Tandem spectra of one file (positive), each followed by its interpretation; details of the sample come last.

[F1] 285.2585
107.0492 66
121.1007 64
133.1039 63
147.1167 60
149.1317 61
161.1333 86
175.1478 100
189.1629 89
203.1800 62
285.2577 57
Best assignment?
[M+H-2H2O]+ of C21H36O2; probably pregnanediol, CC(O)C1CCC2C3CCC4CC(O)CCC4(C)C3CCC12C or a near isomer. Confidence 0.82. It comes off at 8.6 min.
Chance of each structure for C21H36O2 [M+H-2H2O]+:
pregnanediol, CC(O)C1CCC2C3CCC4CC(O)CCC4(C)C3CCC12C (48%)
none of these (52%)
Peak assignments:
m/z 121.1007 C9H13+
m/z 147.1167 C11H15+
m/z 149.1317 C11H17+
m/z 161.1333 C12H17+
m/z 175.1478 C13H19+
m/z 189.1629 C14H21+
m/z 203.1800 C15H23+
m/z 285.2577 C21H33+ precursor

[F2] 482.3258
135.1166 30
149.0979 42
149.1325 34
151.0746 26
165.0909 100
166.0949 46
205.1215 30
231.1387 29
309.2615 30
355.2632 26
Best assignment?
By mass alone: 149.1325 C11H17+, 135.1166 C10H15+. It comes off at 8.8 min.

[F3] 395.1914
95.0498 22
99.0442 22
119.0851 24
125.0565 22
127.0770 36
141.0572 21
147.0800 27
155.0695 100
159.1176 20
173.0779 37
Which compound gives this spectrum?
Ion formula probably C17H31O10+. Some main peaks are unassigned, so the spectrum may be mixed. It comes off at 8.7 min.

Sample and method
Sample origin: Homo sapiens
Instrument: maXis
Study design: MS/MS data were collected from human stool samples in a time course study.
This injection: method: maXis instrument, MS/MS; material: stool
Project: Human Stool Study from Human Stool
